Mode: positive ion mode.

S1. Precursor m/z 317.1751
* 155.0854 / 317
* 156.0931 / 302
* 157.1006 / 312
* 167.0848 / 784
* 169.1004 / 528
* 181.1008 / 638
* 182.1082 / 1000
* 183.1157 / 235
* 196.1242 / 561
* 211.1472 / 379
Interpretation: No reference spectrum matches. Formula: undetermined. By mass alone: 169.1004 C13H13+, 157.1006 C12H13+, 155.0854 C12H11+. Elutes at 2.0 min.

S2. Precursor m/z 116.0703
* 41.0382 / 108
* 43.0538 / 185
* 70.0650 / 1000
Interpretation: Tentatively Proline, O=C(O)C1CCCN1 (C5H9NO2, [M+H]+). Class: Carboxylic acids and derivatives. (p = 0.60). Elutes at 1.2 min.
Structure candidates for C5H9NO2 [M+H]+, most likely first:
- Proline, O=C(O)C1CCCN1, p=0.60
- none of these, p=0.40
Peaks:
- 70.0650 C4H8N+ loss of CH2O2
- 43.0538 C3H7+ loss of C2H3NO2
- 41.0382 C3H5+ loss of C2H5NO2

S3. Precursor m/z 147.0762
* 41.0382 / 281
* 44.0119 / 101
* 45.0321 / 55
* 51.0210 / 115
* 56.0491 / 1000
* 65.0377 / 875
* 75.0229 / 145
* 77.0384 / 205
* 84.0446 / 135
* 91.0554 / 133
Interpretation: Composition C5H11N2O3+; not identified further. A better scan would help confirm this. Elutes at 1.3 min.

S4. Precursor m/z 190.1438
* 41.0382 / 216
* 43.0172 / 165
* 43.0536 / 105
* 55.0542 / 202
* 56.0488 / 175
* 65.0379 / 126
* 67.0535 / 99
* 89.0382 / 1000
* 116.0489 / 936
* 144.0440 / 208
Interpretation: Best ion formula, uncertain: C9H20NO3+. A better scan would help confirm this. (p = 0.78). Elutes at 0.8 min.
Peaks:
- 89.0382 C7H5+ loss of C2H15NO3
- 67.0535 C5H7+ loss of C4H13NO3
- 65.0379 C5H5+ loss of C4H15NO3
- 56.0488 C3H6N+ loss of C6H14O3
- 55.0542 C4H7+ loss of C5H13NO3
- 43.0536 C3H7+ loss of C6H13NO3
- 43.0172 C2H3O+ loss of C7H17NO2
- 41.0382 C3H5+ loss of C6H15NO3

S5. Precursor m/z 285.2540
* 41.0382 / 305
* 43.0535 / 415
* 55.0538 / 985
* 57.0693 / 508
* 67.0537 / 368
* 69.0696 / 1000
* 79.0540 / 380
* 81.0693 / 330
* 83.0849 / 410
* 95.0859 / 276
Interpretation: Composition C16H33N2O2+; not identified further. A better scan would help confirm this. (p = 0.92). Elutes at 1.8 min.
Structure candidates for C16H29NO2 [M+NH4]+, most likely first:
- 15-cyanopentadecanoic acid, N#CCCCCCCCCCCCCCCC(=O)O, p=0.15
- none of these, p=0.85
Peaks:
- 95.0859 C7H11+ loss of C9H22N2O2
- 83.0849 C6H11+
- 81.0693 C6H9+
- 79.0540 C6H7+
- 69.0696 C5H9+
- 67.0537 C5H7+
- 57.0693 C4H9+
- 55.0538 C4H7+
- 43.0535 C3H7+
- 41.0382 C3H5+

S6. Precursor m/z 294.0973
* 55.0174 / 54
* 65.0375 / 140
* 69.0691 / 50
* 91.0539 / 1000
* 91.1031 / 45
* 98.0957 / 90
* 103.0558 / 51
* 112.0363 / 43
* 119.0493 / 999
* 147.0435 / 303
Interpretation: Best ion formula, uncertain: C14H16NO6+. (p = 0.88). Elutes at 1.3 min.
Peaks:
- 147.0435 C9H7O2+ loss of C5H9NO4
- 119.0493 C8H7O+ loss of C6H9NO5
- 98.0957 C6H12N+ loss of C8H4O6
- 91.0539 C7H7+
- 69.0691 C5H9+
- 65.0375 C5H5+
- 55.0174 C3H3O+

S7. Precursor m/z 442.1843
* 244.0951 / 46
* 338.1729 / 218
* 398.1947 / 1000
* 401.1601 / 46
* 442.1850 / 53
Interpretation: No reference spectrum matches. Formula candidates: C22H29NNaO7+, score 0.14. Precursor loses CO2 to 398.1947. Elutes at 1.8 min.

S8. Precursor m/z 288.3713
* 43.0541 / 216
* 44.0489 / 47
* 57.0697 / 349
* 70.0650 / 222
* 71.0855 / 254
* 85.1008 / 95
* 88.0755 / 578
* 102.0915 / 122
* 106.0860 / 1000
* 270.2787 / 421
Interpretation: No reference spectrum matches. Formula: undetermined. By mass alone: 88.0755 C4H10NO+, 85.1008 C6H13+, 71.0855 C5H11+, 70.0650 C4H8N+, 57.0697 C4H9+, 43.0541 C3H7+. Elutes at 1.7 min.

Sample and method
Species: Thapsia garganica
Preparation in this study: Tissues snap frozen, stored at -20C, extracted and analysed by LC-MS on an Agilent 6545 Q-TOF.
Dataset: Thapsia Chemical Defense
